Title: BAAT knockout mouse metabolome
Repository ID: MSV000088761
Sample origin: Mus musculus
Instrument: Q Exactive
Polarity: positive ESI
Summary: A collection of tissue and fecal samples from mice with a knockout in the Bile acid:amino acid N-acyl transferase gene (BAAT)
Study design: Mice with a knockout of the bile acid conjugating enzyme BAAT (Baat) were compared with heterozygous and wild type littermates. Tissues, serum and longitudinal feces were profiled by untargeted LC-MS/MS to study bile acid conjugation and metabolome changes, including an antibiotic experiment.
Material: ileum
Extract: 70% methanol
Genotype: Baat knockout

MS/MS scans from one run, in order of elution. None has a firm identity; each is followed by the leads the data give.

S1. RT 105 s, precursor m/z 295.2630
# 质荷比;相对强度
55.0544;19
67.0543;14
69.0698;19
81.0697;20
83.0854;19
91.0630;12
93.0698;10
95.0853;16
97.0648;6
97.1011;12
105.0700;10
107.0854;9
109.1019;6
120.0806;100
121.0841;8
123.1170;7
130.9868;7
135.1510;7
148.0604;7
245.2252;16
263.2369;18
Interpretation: Mass differences fit CH4O to 263.2369. By mass alone: 123.1170 C9H15+, 107.0854 C8H11+, 97.1011 C7H13+, 97.0648 C6H9O+, 95.0853 C7H11+, 93.0698 C7H9+, 83.0854 C6H11+, 81.0697 C6H9+, 69.0698 C5H9+, 67.0543 C5H7+, 55.0544 C4H7+. No confident formula. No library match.

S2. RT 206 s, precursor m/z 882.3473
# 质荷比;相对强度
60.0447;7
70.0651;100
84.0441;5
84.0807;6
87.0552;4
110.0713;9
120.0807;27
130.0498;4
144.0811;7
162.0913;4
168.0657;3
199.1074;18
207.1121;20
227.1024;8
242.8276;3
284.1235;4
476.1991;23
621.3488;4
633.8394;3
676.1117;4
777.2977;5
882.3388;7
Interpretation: By mass alone: 144.0811 C10H10N+, 120.0807 C8H10N+, 110.0713 C5H8N3+, 84.0807 C5H10N+, 70.0651 C4H8N+, 60.0447 C2H6NO+. Commonly read as 120.0807 (phenylalanine immonium), 70.0651 (proline immonium), though other structures fit. No confident formula. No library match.

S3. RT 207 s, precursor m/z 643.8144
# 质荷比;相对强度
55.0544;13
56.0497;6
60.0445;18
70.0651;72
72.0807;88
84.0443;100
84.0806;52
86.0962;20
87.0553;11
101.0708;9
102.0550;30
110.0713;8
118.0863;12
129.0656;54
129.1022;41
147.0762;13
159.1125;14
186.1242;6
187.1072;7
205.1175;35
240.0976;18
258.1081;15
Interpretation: By mass alone: 159.1125 C7H15N2O2+, 147.0762 C5H11N2O3+, 129.1022 C6H13N2O+, 129.0656 C5H9N2O2+, 118.0863 C5H12NO2+, 110.0713 C5H8N3+, 102.0550 C4H8NO2+, 101.0708 C4H9N2O+, 87.0553 C3H7N2O+, 86.0962 C5H12N+, 84.0806 C5H10N+, 84.0443 C4H6NO+, 72.0807 C4H10N+, 70.0651 C4H8N+, 60.0445 C2H6NO+, 56.0497 C3H6N+, 55.0544 C4H7+. Commonly read as 86.0962 (leucine or isoleucine immonium), 84.0806 (lysine or pipecolate immonium), 84.0443 (glutamate or glutamine fragment), though other structures fit. No confident formula. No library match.

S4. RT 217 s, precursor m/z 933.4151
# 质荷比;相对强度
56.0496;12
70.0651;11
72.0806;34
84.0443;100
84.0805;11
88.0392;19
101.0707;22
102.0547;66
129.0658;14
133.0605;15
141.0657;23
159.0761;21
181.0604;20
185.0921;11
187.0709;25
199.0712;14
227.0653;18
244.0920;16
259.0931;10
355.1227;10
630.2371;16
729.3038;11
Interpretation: Tentative composition C37H61N10O18+.
Peak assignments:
56.0496: C3H6N+
70.0651: C4H8N+
72.0806: C4H10N+
84.0443: C4H6NO+
84.0805: C5H10N+
88.0392: C3H6NO2+
101.0707: C4H9N2O+
102.0547: C4H8NO2+
129.0658: C5H9N2O2+
133.0605: C4H9N2O3+
141.0657: C6H9N2O2+
159.0761: C6H11N2O3+
181.0604: C8H9N2O3+
185.0921: C8H13N2O3+
187.0709: C7H11N2O4+
199.0712: C8H11N2O4+
227.0653: C9H11N2O5+
244.0920: C9H14N3O5+

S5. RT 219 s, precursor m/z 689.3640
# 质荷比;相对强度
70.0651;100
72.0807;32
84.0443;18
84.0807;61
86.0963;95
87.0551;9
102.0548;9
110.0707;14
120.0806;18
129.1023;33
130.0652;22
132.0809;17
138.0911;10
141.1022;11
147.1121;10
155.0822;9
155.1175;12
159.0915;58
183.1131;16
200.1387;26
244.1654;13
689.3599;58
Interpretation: Tentative composition C32H49N8O9+.
Peak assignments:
70.0651: C4H8N+
72.0807: C4H10N+
84.0443: C4H6NO+
84.0807: C5H10N+
86.0963: C5H12N+
87.0551: C3H7N2O+
102.0548: C4H8NO2+
110.0707: C5H8N3+
120.0806: C8H10N+
129.1023: C6H13N2O+
130.0652: C9H8N+
132.0809: C9H10N+
138.0911: C8H12NO+
141.1022: C7H13N2O+
147.1121: C6H15N2O2+
155.0822: C7H11N2O2+
155.1175: C8H15N2O+
159.0915: C10H11N2+
183.1131: C9H15N2O2+
200.1387: C9H18N3O2+
244.1654: C11H22N3O3+
689.3599: C32H49N8O9+ (precursor)

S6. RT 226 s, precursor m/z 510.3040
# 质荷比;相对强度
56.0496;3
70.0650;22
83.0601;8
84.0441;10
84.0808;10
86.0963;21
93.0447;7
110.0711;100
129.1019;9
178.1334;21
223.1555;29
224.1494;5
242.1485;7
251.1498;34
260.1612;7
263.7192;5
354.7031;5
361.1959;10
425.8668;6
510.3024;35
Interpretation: Ion C23H40N7O6+, likely [M+H]+ of C23H39N7O6; structure open.
Peak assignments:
70.0650: C4H8N+
83.0601: C4H7N2+
84.0441: C4H6NO+
84.0808: C5H10N+
86.0963: C5H12N+
93.0447: C5H5N2+
110.0711: C5H8N3+
129.1019: C6H13N2O+
178.1334: C10H16N3+
223.1555: C11H19N4O+
251.1498: C12H19N4O2+
510.3024: C23H40N7O6+ (precursor)

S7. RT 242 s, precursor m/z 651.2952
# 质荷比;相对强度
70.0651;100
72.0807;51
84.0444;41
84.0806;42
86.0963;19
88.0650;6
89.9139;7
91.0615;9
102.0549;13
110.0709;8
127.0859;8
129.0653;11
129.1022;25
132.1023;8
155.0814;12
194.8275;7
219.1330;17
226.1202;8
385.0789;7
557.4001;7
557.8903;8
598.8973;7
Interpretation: Tentative composition C27H44N6NaO11+. Another ion of the same compound would help confirm this.
Peak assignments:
70.0651: C4H8N+
72.0807: C4H10N+
84.0444: C4H6NO+
84.0806: C5H10N+
86.0963: C5H12N+
102.0549: C4H8NO2+
110.0709: C5H8N3+
127.0859: C6H11N2O+
129.0653: C5H9N2O2+
129.1022: C6H13N2O+
132.1023: C6H14NO2+
155.0814: C7H11N2O2+
226.1202: C13H17NNaO+

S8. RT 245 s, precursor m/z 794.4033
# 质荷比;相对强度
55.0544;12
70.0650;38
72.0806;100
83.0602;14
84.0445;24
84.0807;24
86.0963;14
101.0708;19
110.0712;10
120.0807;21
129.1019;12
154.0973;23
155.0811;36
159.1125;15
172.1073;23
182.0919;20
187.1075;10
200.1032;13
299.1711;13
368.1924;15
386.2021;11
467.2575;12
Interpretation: Ion C35H56N9O12+, likely [M+H]+ of C35H55N9O12; structure open.
Peak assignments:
55.0544: C4H7+
70.0650: C4H8N+
72.0806: C4H10N+
83.0602: C4H7N2+
84.0445: C4H6NO+
84.0807: C5H10N+
86.0963: C5H12N+
101.0708: C4H9N2O+
110.0712: C5H8N3+
120.0807: C8H10N+
129.1019: C6H13N2O+
154.0973: C7H12N3O+
155.0811: C7H11N2O2+
159.1125: C7H15N2O2+
172.1073: C7H14N3O2+
182.0919: C8H12N3O2+
187.1075: C8H15N2O3+
200.1032: C8H14N3O3+
299.1711: C13H23N4O4+
